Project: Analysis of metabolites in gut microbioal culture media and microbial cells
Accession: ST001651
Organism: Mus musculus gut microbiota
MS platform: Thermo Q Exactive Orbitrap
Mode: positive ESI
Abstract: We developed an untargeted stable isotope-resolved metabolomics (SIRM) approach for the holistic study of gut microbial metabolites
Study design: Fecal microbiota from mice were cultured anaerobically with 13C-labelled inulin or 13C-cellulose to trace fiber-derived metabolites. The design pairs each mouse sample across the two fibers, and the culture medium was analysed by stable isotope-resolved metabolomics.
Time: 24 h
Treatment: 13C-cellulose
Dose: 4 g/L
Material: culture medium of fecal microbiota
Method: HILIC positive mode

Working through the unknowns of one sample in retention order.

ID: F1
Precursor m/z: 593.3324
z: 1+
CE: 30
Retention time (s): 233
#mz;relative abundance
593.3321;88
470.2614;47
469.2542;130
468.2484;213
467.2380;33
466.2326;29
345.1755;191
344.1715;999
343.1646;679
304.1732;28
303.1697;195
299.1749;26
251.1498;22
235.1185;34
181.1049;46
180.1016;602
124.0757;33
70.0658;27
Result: The ion is C33H45N4O6+. Likely class: Tetrapyrroles and derivatives.
Peaks: m/z 180.1016 C10H14NO2+; m/z 303.1697 C17H23N2O3+; m/z 343.1646 C19H23N2O4+; m/z 468.2484 C26H34N3O5+; m/z 593.3321 C33H45N4O6+ (precursor)

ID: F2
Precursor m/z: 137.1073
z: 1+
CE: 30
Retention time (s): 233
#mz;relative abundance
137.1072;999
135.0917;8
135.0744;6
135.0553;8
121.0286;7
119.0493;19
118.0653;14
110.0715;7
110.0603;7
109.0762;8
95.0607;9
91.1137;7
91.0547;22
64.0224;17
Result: Ion C8H13N2+, likely [M+H]+ of C8H12N2; structure open.

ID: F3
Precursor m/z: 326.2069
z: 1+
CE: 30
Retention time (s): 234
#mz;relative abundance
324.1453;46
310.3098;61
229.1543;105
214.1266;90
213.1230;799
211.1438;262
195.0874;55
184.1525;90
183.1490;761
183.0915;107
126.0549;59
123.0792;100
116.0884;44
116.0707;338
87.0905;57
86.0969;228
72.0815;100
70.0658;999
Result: Tentatively Ile-Pro-Pro, CCC(C)C(N)C(=O)N1CCCC1C(=O)N1CCCC1C(=O)O or a related isomer (C16H27N3O4, [M+H]+). Likely class: Polypeptides.
Peaks: m/z 70.0658 C4H8N+; m/z 72.0815 C4H10N+; m/z 86.0969 C5H12N+; m/z 116.0707 C5H10NO2+; m/z 123.0792 C6H9N3+•; m/z 126.0549 C6H8NO2+; m/z 183.1490 C10H19N2O+; m/z 211.1438 C11H19N2O2+; m/z 213.1230 C10H17N2O3+; m/z 229.1543 C11H21N2O3+
Candidates for C16H27N3O4 [M+H]+, with the chance of each: Ile-Pro-Pro, CCC(C)C(N)C(=O)N1CCCC1C(=O)N1CCCC1C(=O)O, p=0.41; Leu-Pro-Pro, CC(C)CC(N)C(=O)N1CCCC1C(=O)N1CCCC1C(=O)O, p=0.13; none of these, p=0.46

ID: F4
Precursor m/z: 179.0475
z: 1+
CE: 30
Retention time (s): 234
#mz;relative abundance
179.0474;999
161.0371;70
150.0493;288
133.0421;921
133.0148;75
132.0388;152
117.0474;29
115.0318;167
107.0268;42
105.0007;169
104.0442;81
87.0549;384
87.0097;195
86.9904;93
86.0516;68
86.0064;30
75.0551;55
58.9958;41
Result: Neutral losses: CH2O2 to 133.0421, CH2O2 + H2O to 115.0318. Low-mass fragments fit 87.0549 C3H7N2O+, 75.0551 C2H7N2O+. No confident formula. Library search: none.

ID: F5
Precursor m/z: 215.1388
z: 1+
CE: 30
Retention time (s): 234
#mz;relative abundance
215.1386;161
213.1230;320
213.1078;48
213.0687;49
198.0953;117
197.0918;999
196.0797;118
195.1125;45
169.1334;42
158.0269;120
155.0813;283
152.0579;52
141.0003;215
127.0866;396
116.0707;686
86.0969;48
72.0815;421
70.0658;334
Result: Ion C10H19N2O3+, likely [M+H]+ of C10H18N2O3; structure open. Likely class: Carboxylic acids and derivatives.
Peaks: m/z 70.0658 C4H8N+; m/z 72.0815 C4H10N+; m/z 86.0969 C5H12N+; m/z 116.0707 C5H10NO2+; m/z 127.0866 C6H11N2O+; m/z 155.0813 C7H11N2O2+; m/z 169.1334 C9H17N2O+; m/z 215.1386 C10H19N2O3+ (precursor)

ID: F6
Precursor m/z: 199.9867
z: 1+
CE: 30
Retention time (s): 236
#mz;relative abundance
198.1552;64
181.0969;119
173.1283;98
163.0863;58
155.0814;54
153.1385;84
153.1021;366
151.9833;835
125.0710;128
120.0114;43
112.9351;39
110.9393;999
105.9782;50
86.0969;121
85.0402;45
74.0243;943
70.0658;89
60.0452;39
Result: Ion C4H10NO2S3+, likely [M+H]+ of C4H9NO2S3; structure open. Likely class: Carboxylic acids and derivatives.
Peaks: m/z 70.0658 C4H8N+; m/z 74.0243 C2H4NO2+; m/z 105.9782 C2H4NS2+; m/z 110.9393 CH3S3+; m/z 120.0114 C3H6NO2S+; m/z 151.9833 C3H6NO2S2+
Candidates for C4H9NO2S3 [M+H]+, with the chance of each: CSSSCC(N)C(=O)O (in silico), p=0.21; none of these, p=0.79

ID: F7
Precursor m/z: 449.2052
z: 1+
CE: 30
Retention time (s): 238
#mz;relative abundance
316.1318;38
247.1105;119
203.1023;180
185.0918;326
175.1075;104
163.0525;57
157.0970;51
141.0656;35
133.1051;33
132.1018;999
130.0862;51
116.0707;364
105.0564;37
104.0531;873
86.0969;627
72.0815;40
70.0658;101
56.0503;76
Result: Tentatively CSCCC(NC(=O)C(NC(=O)C(N)C(C)O)C(C)O)C(=O)N1CCCC1C(=O)O or a related isomer (C18H32N4O7S, [M+H]+). Likely class: Carboxylic acids and derivatives.
Peaks: m/z 56.0503 C3H6N+; m/z 70.0658 C4H8N+; m/z 72.0815 C4H10N+; m/z 86.0969 C5H12N+; m/z 104.0531 C4H10NS+; m/z 116.0707 C5H10NO2+; m/z 130.0862 C6H12NO2+; m/z 132.1018 C6H14NO2+; m/z 157.0970 C7H13N2O2+; m/z 175.1075 C7H15N2O3+; m/z 185.0918 C8H13N2O3+; m/z 203.1023 C8H15N2O4+; m/z 247.1105 C10H19N2O3S+
Candidates for C18H32N4O7S [M+H]+, with the chance of each: CSCCC(NC(=O)C(NC(=O)C(N)C(C)O)C(C)O)C(=O)N1CCCC1C(=O)O, p=0.50; none of these, p=0.50

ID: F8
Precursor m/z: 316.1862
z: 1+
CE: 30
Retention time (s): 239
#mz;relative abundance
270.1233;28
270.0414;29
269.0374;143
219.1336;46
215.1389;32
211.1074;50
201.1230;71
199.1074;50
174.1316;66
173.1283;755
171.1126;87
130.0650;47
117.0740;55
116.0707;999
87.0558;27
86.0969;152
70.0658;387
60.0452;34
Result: Ion C14H26N3O5+, likely [M+H]+ of C14H25N3O5; structure open. Likely class: Carboxylic acids and derivatives.
Peaks: m/z 70.0658 C4H8N+; m/z 86.0969 C5H12N+; m/z 116.0707 C5H10NO2+; m/z 130.0650 C9H8N+; m/z 171.1126 C8H15N2O2+; m/z 173.1283 C8H17N2O2+; m/z 199.1074 C9H15N2O3+; m/z 201.1230 C9H17N2O3+; m/z 211.1074 C10H15N2O3+; m/z 219.1336 C9H19N2O4+
Candidates for C14H25N3O5 [M+H]+, with the chance of each: Ser-Ile-Pro, CCC(C)C(NC(=O)C(N)CO)C(=O)N1CCCC1C(=O)O, p=0.22; Ser-Leu-Pro, CC(C)CC(NC(=O)C(N)CO)C(=O)N1CCCC1C(=O)O, p=0.17; none of these, p=0.61

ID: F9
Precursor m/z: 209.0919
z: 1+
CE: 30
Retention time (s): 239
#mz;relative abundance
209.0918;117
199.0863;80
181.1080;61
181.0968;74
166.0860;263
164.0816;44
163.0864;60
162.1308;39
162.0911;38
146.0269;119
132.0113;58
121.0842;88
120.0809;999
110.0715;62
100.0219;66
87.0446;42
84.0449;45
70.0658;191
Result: The ion is C10H13N2O3+. Likely class: Carboxylic acids and derivatives. This scan alone may not settle the call.
Peaks: m/z 70.0658 C4H8N+; m/z 84.0449 C4H6NO+; m/z 87.0446 C4H7O2+; m/z 120.0809 C8H10N+; m/z 163.0864 C9H11N2O+; m/z 166.0860 C9H12NO2+; m/z 181.0968 C9H13N2O2+; m/z 209.0918 C10H13N2O3+ (precursor)
Candidates, with the chance of each: Cyclo(Pro-Glu), O=C(O)CCC1NC(=O)C2CCCN2C1=O as [M+H-H2O]+, p=0.21; 1,7-diazatricyclo[7.3.0.03,7]dodecane-2,6,8-trione, O=C1C2CCC(=O)N2C(=O)C2CCCN12 as [M+H]+, p=0.04; CC1NC(C(=O)N2CCCC2C(=O)O)=CO1 as [M+H-H2O]+, p=0.03; none of these, p=0.72

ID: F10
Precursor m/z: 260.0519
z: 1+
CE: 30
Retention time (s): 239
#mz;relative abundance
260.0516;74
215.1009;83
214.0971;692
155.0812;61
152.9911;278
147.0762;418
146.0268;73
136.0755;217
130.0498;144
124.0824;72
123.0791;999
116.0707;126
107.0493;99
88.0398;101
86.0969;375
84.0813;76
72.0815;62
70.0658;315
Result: Low-mass fragments fit 130.0498 C5H8NO3+, 116.0707 C5H10NO2+, 107.0493 C7H7O+, 88.0398 C3H6NO2+, 72.0815 C4H10N+, 70.0658 C4H8N+. Often a marker: 70.0658 (proline immonium); isomers are possible. No confident formula. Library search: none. The spectrum may be mixed.

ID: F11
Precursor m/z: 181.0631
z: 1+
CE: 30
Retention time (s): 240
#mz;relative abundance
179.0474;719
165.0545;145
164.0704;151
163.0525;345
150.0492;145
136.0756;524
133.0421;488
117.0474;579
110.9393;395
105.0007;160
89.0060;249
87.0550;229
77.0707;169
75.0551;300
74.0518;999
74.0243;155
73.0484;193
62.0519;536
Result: Neutral losses: H2O to 163.0525, CH2O2 + H2O to 117.0474. Low-mass fragments fit 87.0550 C3H7N2O+, 77.0707 C2H9N2O+, 74.0243 C2H4NO2+. No confident formula. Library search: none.

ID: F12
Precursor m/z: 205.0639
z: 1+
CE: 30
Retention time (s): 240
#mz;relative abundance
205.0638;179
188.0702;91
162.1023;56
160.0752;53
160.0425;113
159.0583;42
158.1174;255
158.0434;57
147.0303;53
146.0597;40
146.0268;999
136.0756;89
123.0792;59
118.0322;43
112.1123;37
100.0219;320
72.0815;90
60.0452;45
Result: Ion C7H13N2O3S+, likely [M+H]+ of C7H12N2O3S; structure open. Likely class: Carboxylic acids and derivatives.
Peaks: m/z 60.0452 C2H6NO+; m/z 72.0815 C4H10N+; m/z 100.0219 C4H6NS+; m/z 118.0322 C4H8NOS+; m/z 146.0268 C5H8NO2S+; m/z 159.0583 C6H11N2OS+; m/z 160.0425 C6H10NO2S+; m/z 205.0638 C7H13N2O3S+ (precursor)
Candidates for C7H12N2O3S [M+H]+, with the chance of each: 2-(2-amino-2-oxoethyl)-1,3-thiazinane-4-carboxylic acid, NC(=O)CC1NC(C(=O)O)CCS1, p=0.10; none of these, p=0.90

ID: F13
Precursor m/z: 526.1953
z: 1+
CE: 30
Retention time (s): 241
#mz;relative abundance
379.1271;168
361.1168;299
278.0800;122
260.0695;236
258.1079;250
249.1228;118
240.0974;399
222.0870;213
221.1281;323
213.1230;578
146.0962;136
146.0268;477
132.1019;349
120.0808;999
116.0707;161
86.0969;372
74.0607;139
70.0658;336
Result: Low-mass fragments fit 146.0962 C10H12N+, 132.1019 C6H14NO2+, 120.0808 C8H10N+, 116.0707 C5H10NO2+, 86.0969 C5H12N+, 74.0607 C3H8NO+, 70.0658 C4H8N+. Often a marker: 120.0808 (phenylalanine immonium), 86.0969 (leucine or isoleucine immonium), 70.0658 (proline immonium); isomers are possible. No confident formula. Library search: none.

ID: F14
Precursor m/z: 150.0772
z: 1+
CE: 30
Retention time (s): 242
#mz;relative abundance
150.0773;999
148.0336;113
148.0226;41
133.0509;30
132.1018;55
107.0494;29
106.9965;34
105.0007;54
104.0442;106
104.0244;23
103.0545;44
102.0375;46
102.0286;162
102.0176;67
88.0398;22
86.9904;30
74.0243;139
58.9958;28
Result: Neutral losses: NH3 to 133.0509. Low-mass fragments fit 133.0509 C6H5N4+, 107.0494 C7H7O+, 103.0545 C8H7+, 88.0398 C3H6NO2+, 74.0243 C2H4NO2+. No confident formula. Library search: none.

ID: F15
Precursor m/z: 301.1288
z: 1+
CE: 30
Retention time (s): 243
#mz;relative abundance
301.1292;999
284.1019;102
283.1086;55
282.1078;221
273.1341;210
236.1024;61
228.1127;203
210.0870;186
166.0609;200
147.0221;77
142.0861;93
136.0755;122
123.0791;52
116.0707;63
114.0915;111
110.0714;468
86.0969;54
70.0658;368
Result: The ion is C15H17N4O3+. Likely class: Carboxylic acids and derivatives. This scan alone may not settle the call.
Peaks: m/z 70.0658 C4H8N+; m/z 86.0969 C5H12N+; m/z 110.0714 C5H8N3+; m/z 114.0915 C6H12NO+; m/z 116.0707 C5H10NO2+; m/z 123.0791 C6H9N3+•; m/z 136.0755 C8H10NO+; m/z 142.0861 C7H12NO2+; m/z 166.0609 C7H8N3O2+; m/z 210.0870 C9H12N3O3+; m/z 228.1127 C13H14N3O+; m/z 236.1024 C11H14N3O3+; m/z 273.1341 C14H17N4O2+; m/z 301.1292 C15H17N4O3+ (precursor)
Candidates for C15H18N4O4 [M+H-H2O]+, with the chance of each: YH dipeptide, NC(Cc1ccc(O)cc1)C(=O)NC(Cc1cnc[nH]1)C(=O)O, p=0.19; histidyltyrosine, NC(Cc1cnc[nH]1)C(=O)NC(Cc1ccc(O)cc1)C(=O)O, p=0.04; none of these, p=0.77

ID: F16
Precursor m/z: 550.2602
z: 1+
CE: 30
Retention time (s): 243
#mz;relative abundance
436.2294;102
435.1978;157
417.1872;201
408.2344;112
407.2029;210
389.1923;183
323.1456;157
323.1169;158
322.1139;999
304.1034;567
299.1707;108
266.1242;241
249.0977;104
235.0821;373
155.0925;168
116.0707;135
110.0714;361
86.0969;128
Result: Low-mass fragments fit 155.0925 C6H11N4O+, 116.0707 C5H10NO2+, 110.0714 C5H8N3+, 86.0969 C5H12N+. Often a marker: 110.0714 (histidine immonium); isomers are possible. No confident formula. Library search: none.

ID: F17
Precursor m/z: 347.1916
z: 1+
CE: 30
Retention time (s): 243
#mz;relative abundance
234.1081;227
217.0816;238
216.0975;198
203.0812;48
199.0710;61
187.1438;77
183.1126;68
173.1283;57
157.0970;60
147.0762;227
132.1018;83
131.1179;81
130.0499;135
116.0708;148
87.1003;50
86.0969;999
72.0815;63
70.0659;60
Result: Tentatively Ile-Asn-Thr, CCC(C)C(N)C(=O)NC(CC(N)=O)C(=O)NC(C(=O)O)C(C)O or a related isomer (C14H26N4O6, [M+H]+). Likely class: Polypeptides.
Peaks: m/z 70.0659 C4H8N+; m/z 72.0815 C4H10N+; m/z 86.0969 C5H12N+; m/z 116.0708 C5H10NO2+; m/z 130.0499 C5H8NO3+; m/z 131.1179 C6H15N2O+; m/z 132.1018 C6H14NO2+; m/z 147.0762 C5H11N2O3+; m/z 157.0970 C7H13N2O2+; m/z 173.1283 C8H17N2O2+; m/z 183.1126 C9H15N2O2+; m/z 187.1438 C9H19N2O2+; m/z 199.0710 C8H11N2O4+; m/z 203.0812 C11H11N2O2+; m/z 216.0975 C8H14N3O4+; m/z 217.0816 C8H13N2O5+; m/z 234.1081 C8H16N3O5+
Candidates for C14H26N4O6 [M+H]+, with the chance of each: Ile-Asn-Thr, CCC(C)C(N)C(=O)NC(CC(N)=O)C(=O)NC(C(=O)O)C(C)O, p=0.42; Leu-Asn-Thr, CC(C)CC(N)C(=O)NC(CC(N)=O)C(=O)NC(C(=O)O)C(C)O, p=0.07; none of these, p=0.51

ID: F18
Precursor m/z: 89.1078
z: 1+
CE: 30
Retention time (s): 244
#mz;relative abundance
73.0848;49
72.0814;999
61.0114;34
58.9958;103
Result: Ion C4H13N2+, likely [M+H]+ of C4H12N2; structure open. Likely class: Organonitrogen compounds.
Peaks: m/z 72.0814 C4H10N+
Candidates for C4H12N2 [M+H]+, with the chance of each: Putrescine, NCCCCN, p=0.11; 1,1-Dimethylethylenediamine, CN(C)CCN, p=0.05; N-Ethylethylenediamine, CCNCCN, p=0.03; none of these, p=0.81

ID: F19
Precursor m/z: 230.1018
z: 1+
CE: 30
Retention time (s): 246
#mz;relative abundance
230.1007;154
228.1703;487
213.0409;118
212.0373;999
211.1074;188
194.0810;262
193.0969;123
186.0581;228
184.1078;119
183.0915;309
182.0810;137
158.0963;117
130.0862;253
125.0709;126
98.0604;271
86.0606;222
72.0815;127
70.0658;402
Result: Tentative composition C10H16NO5+. The call may need more than this one scan. The spectrum may be mixed.

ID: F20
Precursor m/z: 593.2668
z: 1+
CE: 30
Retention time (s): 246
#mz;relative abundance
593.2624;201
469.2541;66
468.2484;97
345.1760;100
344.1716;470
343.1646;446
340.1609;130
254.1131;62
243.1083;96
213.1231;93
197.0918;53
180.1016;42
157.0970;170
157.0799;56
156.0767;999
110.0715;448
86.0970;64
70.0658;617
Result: Low-mass fragments fit 157.0970 C7H13N2O2+, 156.0767 C6H10N3O2+, 110.0715 C5H8N3+, 86.0970 C5H12N+, 70.0658 C4H8N+. Often a marker: 110.0715 (histidine immonium), 70.0658 (proline immonium); isomers are possible. Ranked ion formulas (unconfirmed): C25H45N4O8S2+ (score 0.48, explains 100%). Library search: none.

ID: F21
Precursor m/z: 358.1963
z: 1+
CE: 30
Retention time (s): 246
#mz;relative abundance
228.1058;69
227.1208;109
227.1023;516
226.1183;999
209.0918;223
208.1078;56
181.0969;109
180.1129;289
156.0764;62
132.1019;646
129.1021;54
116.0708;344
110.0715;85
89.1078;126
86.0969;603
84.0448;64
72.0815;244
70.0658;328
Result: Ion C16H28N3O6+, likely [M+H]+ of C16H27N3O6; structure open.
Peaks: m/z 70.0658 C4H8N+; m/z 72.0815 C4H10N+; m/z 84.0448 C4H6NO+; m/z 86.0969 C5H12N+; m/z 89.1078 C4H13N2+; m/z 110.0715 C5H8N3+; m/z 116.0708 C5H10NO2+; m/z 129.1021 C6H13N2O+; m/z 132.1019 C6H14NO2+; m/z 156.0764 C6H10N3O2+; m/z 180.1129 C9H14N3O+; m/z 181.0969 C9H13N2O2+; m/z 208.1078 C10H14N3O2+; m/z 209.0918 C10H13N2O3+; m/z 226.1183 C10H16N3O3+; m/z 227.1023 C10H15N2O4+

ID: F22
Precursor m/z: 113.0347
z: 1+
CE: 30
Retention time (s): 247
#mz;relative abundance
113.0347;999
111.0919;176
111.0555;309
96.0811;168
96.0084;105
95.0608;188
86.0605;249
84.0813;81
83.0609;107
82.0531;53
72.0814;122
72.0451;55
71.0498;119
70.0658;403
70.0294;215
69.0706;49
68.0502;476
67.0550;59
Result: Neutral losses: NH3 to 96.0084, HNCO to 70.0294. Low-mass fragments fit 96.0084 C4H2NO2+, 70.0294 C3H4NO+. No confident formula. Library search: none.

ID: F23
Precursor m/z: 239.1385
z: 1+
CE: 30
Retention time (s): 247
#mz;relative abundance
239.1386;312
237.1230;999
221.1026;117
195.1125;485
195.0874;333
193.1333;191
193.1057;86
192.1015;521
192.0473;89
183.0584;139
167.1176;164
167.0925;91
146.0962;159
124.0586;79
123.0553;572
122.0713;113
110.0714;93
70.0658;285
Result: Ranked ion formulas (unconfirmed): C12H19N2O3+ (score 0.94, explains 59%). If right, neutral C12H18N2O3, [M+H]+. Assuming C12H19N2O3+: peaks explained: 195.1125 C10H15N2O2+, 193.1333 C11H17N2O+, 192.1015 C11H14NO2+, 167.1176 C9H15N2O+, 146.0962 C10H12N+, 123.0553 C6H7N2O+, 70.0658 C4H8N+. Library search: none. The spectrum may be mixed.

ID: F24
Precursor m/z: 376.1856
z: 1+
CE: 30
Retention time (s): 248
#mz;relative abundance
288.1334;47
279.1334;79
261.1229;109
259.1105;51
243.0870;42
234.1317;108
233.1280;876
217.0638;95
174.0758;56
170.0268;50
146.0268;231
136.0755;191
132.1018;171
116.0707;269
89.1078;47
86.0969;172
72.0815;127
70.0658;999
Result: Tentatively Pro-Tyr-Pro, O=C(NC(Cc1ccc(O)cc1)C(=O)N1CCCC1C(=O)O)C1CCCN1 or a related isomer (C19H25N3O5, [M+H]+).
Peaks: m/z 70.0658 C4H8N+; m/z 72.0815 C4H10N+; m/z 86.0969 C5H12N+; m/z 89.1078 C4H13N2+; m/z 116.0707 C5H10NO2+; m/z 132.1018 C6H14NO2+; m/z 136.0755 C8H10NO+; m/z 174.0758 C7H12NO4+; m/z 233.1280 C13H17N2O2+; m/z 261.1229 C14H17N2O3+; m/z 279.1334 C14H19N2O4+
Candidates for C19H25N3O5 [M+H]+, with the chance of each: Pro-Tyr-Pro, O=C(NC(Cc1ccc(O)cc1)C(=O)N1CCCC1C(=O)O)C1CCCN1, p=0.41; none of these, p=0.59

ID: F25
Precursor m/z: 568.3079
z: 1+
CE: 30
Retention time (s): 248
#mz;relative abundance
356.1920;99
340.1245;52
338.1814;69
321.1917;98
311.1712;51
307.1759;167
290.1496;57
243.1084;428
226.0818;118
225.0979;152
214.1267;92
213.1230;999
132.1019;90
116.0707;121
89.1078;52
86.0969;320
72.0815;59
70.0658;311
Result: Tentatively CCC(C)C(NC(=O)C(CC(N)=O)NC(=O)C(N)CCC(N)=O)C(=O)N1CCCC1C(=O)N1CCCC1C(=O)O or a related isomer (C25H41N7O8, [M+H]+). Likely class: Polypeptides.
Peaks: m/z 70.0658 C4H8N+; m/z 72.0815 C4H10N+; m/z 86.0969 C5H12N+; m/z 89.1078 C4H13N2+; m/z 116.0707 C5H10NO2+; m/z 132.1019 C6H14NO2+; m/z 213.1230 C10H17N2O3+; m/z 226.0818 C9H12N3O4+; m/z 290.1496 C15H20N3O3+; m/z 340.1245 C13H18N5O6+; m/z 356.1920 C15H26N5O5+
Candidates for C25H41N7O8 [M+H]+, with the chance of each: CCC(C)C(NC(=O)C(CC(N)=O)NC(=O)C(N)CCC(N)=O)C(=O)N1CCCC1C(=O)N1CCCC1C(=O)O, p=0.32; CC(C)CC(NC(=O)C(CC(N)=O)NC(=O)C(N)CCC(N)=O)C(=O)N1CCCC1C(=O)N1CCCC1C(=O)O (in silico), p=0.04; none of these, p=0.64
